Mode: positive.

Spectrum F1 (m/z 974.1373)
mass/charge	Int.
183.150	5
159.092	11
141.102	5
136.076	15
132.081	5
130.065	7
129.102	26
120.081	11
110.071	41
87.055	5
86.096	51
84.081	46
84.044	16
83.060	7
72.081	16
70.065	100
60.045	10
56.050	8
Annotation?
Low-mass fragments fit 159.092 C10H11N2+, 136.076 C8H10NO+, 132.081 C9H10N+, 130.065 C9H8N+, 129.102 C6H13N2O+, 120.081 C8H10N+, 110.071 C5H8N3+, 86.096 C5H12N+, 84.081 C5H10N+, 84.044 C4H6NO+, 83.060 C4H7N2+, 72.081 C4H10N+, 70.065 C4H8N+, 60.045 C2H6NO+, 56.050 C3H6N+. Commonly read as 110.071 (histidine immonium), 86.096 (leucine or isoleucine immonium), 84.081 (lysine or pipecolate immonium), though other structures fit. Formula: undetermined. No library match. Retention 290 s.

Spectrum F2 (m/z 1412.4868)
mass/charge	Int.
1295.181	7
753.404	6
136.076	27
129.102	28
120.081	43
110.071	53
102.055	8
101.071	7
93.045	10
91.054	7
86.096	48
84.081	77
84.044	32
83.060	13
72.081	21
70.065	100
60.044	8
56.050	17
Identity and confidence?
Low-mass fragments fit 136.076 C8H10NO+, 129.102 C6H13N2O+, 120.081 C8H10N+, 110.071 C5H8N3+, 102.055 C4H8NO2+, 101.071 C4H9N2O+, 93.045 C5H5N2+, 91.054 C7H7+, 86.096 C5H12N+, 84.081 C5H10N+, 84.044 C4H6NO+, 83.060 C4H7N2+, 72.081 C4H10N+, 70.065 C4H8N+, 60.044 C2H6NO+, 56.050 C3H6N+. Commonly read as 136.076 (tyrosine immonium), 120.081 (phenylalanine immonium), 110.071 (histidine immonium), though other structures fit. Formula: undetermined. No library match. Retention 293 s.

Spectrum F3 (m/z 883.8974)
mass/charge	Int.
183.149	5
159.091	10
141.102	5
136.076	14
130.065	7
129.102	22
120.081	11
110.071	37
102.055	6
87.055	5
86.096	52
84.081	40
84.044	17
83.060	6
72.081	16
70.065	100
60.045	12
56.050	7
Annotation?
Low-mass fragments fit 159.091 C10H11N2+, 141.102 C7H13N2O+, 136.076 C8H10NO+, 130.065 C9H8N+, 129.102 C6H13N2O+, 120.081 C8H10N+, 110.071 C5H8N3+, 102.055 C4H8NO2+, 86.096 C5H12N+, 84.081 C5H10N+, 84.044 C4H6NO+, 83.060 C4H7N2+, 72.081 C4H10N+, 70.065 C4H8N+, 60.045 C2H6NO+, 56.050 C3H6N+. Commonly read as 110.071 (histidine immonium), 86.096 (leucine or isoleucine immonium), 84.081 (lysine or pipecolate immonium), though other structures fit. Formula: undetermined. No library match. Retention 290 s.

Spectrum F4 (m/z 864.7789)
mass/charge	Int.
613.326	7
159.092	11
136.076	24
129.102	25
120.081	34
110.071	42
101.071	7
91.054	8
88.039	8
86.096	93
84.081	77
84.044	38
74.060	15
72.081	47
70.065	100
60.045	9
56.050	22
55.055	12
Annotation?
Low-mass fragments fit 159.092 C10H11N2+, 136.076 C8H10NO+, 129.102 C6H13N2O+, 120.081 C8H10N+, 110.071 C5H8N3+, 101.071 C4H9N2O+, 91.054 C7H7+, 88.039 C3H6NO2+, 86.096 C5H12N+, 84.081 C5H10N+, 84.044 C4H6NO+, 74.060 C3H8NO+, 72.081 C4H10N+, 70.065 C4H8N+, 60.045 C2H6NO+, 56.050 C3H6N+, 55.055 C4H7+. Commonly read as 136.076 (tyrosine immonium), 120.081 (phenylalanine immonium), 110.071 (histidine immonium), though other structures fit. Formula: undetermined. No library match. Retention 293 s.

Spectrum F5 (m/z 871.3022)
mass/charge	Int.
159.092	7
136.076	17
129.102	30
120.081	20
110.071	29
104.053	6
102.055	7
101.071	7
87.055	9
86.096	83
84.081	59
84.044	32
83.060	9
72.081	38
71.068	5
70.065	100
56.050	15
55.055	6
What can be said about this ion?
Low-mass fragments fit 159.092 C10H11N2+, 136.076 C8H10NO+, 129.102 C6H13N2O+, 120.081 C8H10N+, 110.071 C5H8N3+, 102.055 C4H8NO2+, 101.071 C4H9N2O+, 87.055 C3H7N2O+, 86.096 C5H12N+, 84.081 C5H10N+, 84.044 C4H6NO+, 83.060 C4H7N2+, 72.081 C4H10N+, 70.065 C4H8N+, 56.050 C3H6N+, 55.055 C4H7+. Commonly read as 136.076 (tyrosine immonium), 120.081 (phenylalanine immonium), 110.071 (histidine immonium), though other structures fit. Formula: undetermined. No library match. Retention 295 s.

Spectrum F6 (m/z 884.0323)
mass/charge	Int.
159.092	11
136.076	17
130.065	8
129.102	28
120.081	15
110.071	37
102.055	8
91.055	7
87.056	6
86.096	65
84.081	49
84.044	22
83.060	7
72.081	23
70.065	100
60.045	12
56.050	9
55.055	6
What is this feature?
Low-mass fragments fit 159.092 C10H11N2+, 136.076 C8H10NO+, 130.065 C9H8N+, 129.102 C6H13N2O+, 120.081 C8H10N+, 110.071 C5H8N3+, 102.055 C4H8NO2+, 91.055 C7H7+, 87.056 C3H7N2O+, 86.096 C5H12N+, 84.081 C5H10N+, 84.044 C4H6NO+, 83.060 C4H7N2+, 72.081 C4H10N+, 70.065 C4H8N+, 60.045 C2H6NO+, 56.050 C3H6N+, 55.055 C4H7+. Commonly read as 136.076 (tyrosine immonium), 120.081 (phenylalanine immonium), 110.071 (histidine immonium), though other structures fit. Formula: undetermined. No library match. Retention 296 s.

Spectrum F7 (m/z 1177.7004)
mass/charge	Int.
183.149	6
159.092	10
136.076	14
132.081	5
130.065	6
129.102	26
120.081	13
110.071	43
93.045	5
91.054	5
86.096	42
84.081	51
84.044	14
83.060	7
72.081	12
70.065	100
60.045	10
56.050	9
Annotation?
Low-mass fragments fit 159.092 C10H11N2+, 136.076 C8H10NO+, 130.065 C9H8N+, 129.102 C6H13N2O+, 120.081 C8H10N+, 110.071 C5H8N3+, 93.045 C5H5N2+, 86.096 C5H12N+, 84.081 C5H10N+, 84.044 C4H6NO+, 83.060 C4H7N2+, 72.081 C4H10N+, 70.065 C4H8N+, 60.045 C2H6NO+, 56.050 C3H6N+. Commonly read as 110.071 (histidine immonium), 86.096 (leucine or isoleucine immonium), 84.081 (lysine or pipecolate immonium), though other structures fit. Formula: undetermined. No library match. Retention 290 s.

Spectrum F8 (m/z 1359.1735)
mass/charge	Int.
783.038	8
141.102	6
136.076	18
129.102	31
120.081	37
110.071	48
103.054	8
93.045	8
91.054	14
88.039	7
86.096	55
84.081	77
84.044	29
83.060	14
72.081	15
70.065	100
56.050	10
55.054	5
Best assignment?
Low-mass fragments fit 136.076 C8H10NO+, 129.102 C6H13N2O+, 120.081 C8H10N+, 110.071 C5H8N3+, 103.054 C8H7+, 93.045 C5H5N2+, 91.054 C7H7+, 88.039 C3H6NO2+, 86.096 C5H12N+, 84.081 C5H10N+, 84.044 C4H6NO+, 83.060 C4H7N2+, 72.081 C4H10N+, 70.065 C4H8N+, 56.050 C3H6N+, 55.054 C4H7+. Commonly read as 136.076 (tyrosine immonium), 120.081 (phenylalanine immonium), 110.071 (histidine immonium), though other structures fit. Formula: undetermined. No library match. Retention 293 s.

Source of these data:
Species: Mus musculus
Acquired on: Q Exactive
Extract: 70% methanol
Material: cecum
Title: BAAT knockout mouse metabolome
MassIVE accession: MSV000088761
